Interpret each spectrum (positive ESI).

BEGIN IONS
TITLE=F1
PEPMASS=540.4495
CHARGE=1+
85.1013 115 C6H13+
87.0442 35
89.0598 999
97.1013 35
133.0860 660
177.1122 158
221.1389 34
327.2019 179 C14H31O8+
523.4191 42 C28H59O8+ loss of NH3
END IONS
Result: [M+NH4]+ of C28H58O8; a weak lead is CCCCCCCCCCCCCCOCCOCCOCCOCCOCCOCCOCCO or something close to it. Elutes at 341 s.
Ranked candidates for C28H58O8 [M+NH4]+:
- 60% CCCCCCCCCCCCCCOCCOCCOCCOCCOCCOCCOCCO
- 40% something else

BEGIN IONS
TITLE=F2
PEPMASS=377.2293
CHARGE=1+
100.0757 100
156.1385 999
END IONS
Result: Tentative composition C20H34NaO5+. This ion alone may not settle the call. Some main peaks are unassigned, so the spectrum may be mixed. Elutes at 342 s.

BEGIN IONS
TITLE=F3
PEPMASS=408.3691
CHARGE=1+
85.1014 85 C6H13+
89.0598 999
107.0703 86 C4H11O3+
133.0860 539
151.0966 79 C6H15O4+
177.1123 94
195.1228 914 C8H19O5+
391.3433 101 C22H47O5+ loss of NH3
END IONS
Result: [M+NH4]+ of C22H46O5; a weak lead is 2-[2-[2-(2-tetradecoxyethoxy)ethoxy]ethoxy]ethanol, CCCCCCCCCCCCCCOCCOCCOCCOCCO or something close to it. Elutes at 342 s.
Ranked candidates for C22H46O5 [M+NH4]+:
- 64% 2-[2-[2-(2-tetradecoxyethoxy)ethoxy]ethoxy]ethanol, CCCCCCCCCCCCCCOCCOCCOCCOCCO
- 36% something else

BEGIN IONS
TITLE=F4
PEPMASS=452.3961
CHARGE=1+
85.1012 148 C6H13+
89.0598 999
133.0860 602
149.0236 42
151.0969 51 C6H15O4+
177.1124 106
239.1489 285 C10H23O6+
285.2791 36
435.3683 193 C24H51O6+ loss of NH3
447.3465 43
END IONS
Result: [M+NH4]+ of C24H50O6; a weak lead is CCCCCCCCCCCCCCOCCOCCOCCOCCOCCO or something close to it. Likely class: Organooxygen compounds. Elutes at 342 s.
Ranked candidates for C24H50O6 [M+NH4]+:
- 55% CCCCCCCCCCCCCCOCCOCCOCCOCCOCCO
- 45% something else

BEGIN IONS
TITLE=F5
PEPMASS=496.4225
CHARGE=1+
85.1012 157 C6H13+
89.0598 999
133.0860 482
177.1121 132
283.1744 197 C12H27O7+
412.3237 32
447.3467 33
479.3946 146 C26H55O7+ loss of NH3
END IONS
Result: C26H58NO7+; most likely C26H54O7 as [M+NH4]+. No structure assigned. A better scan would help confirm this. Elutes at 343 s.
Ranked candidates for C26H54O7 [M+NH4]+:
- 28% 3,6,9,12,15,18-Hexaoxadotriacontan-1-ol, CCCCCCCCCCCCCCOCCOCCOCCOCCOCCOCCO
- 5% CCCCCCCCCCCCC(C)OCCOCCOCCOCCOCCOCCO (in silico)
- 67% something else

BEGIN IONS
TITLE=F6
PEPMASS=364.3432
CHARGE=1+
85.1014 136 C6H13+
89.0598 999
107.0704 60 C4H11O3+
133.0860 214
151.0965 851 C6H15O4+
319.2814 33
347.3157 85 C20H43O4+ loss of NH3
END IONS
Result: [M+NH4]+ of C20H42O4; a weak lead is 2-[2-(2-tetradecoxyethoxy)ethoxy]ethanol, CCCCCCCCCCCCCCOCCOCCOCCO or something close to it. Likely class: Organooxygen compounds. Elutes at 343 s.
Ranked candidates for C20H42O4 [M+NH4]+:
- 61% 2-[2-(2-tetradecoxyethoxy)ethoxy]ethanol, CCCCCCCCCCCCCCOCCOCCOCCO
- 39% something else

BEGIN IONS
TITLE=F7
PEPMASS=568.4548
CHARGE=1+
81.0701 110 C6H9+
84.0809 68 C5H10N+
85.1014 60 C6H13+
89.0598 173
102.0914 302 C5H12NO+
123.1169 289 C9H15+
133.0858 102
311.2939 500 C20H39O2+
368.3525 999 C23H46NO2+
394.3682 49 C25H48NO2+
568.4576 606 precursor
END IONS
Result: C33H62NO6+; most likely C33H61NO6 as [M+H]+. No structure assigned. A better scan would help confirm this. Elutes at 347 s.
Ranked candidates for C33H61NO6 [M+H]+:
- 18% CCCCCCCCCCCCCCCCCC(=O)OCCN1C(C)(C)CC(OC(=O)CCC(=O)O)CC1(C)C (in silico)
- 82% something else

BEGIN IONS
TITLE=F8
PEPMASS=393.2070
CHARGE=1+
76.9510 40
81.0703 42 C6H9+
116.0529 660 C5H10NS+
125.0963 58 C8H13O+
143.1716 51
172.1156 999 C9H18NS+
204.0872 263 C9H18NS2+
277.9447 47
330.3468 45
366.2894 53
375.3256 55
END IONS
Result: C18H37N2OS3+; most likely C18H36N2OS3 as [M+H]+. No structure assigned. A better scan would help confirm this. Elutes at 347 s.

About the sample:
Organism: Zea mays, Bacillus subtilis
Mass spectrometer: Q-Exactive
Preparation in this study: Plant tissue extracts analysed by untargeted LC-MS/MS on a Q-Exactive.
Run details: material: root; time: time point T1
Project: Corn Time Laps II
Keywords: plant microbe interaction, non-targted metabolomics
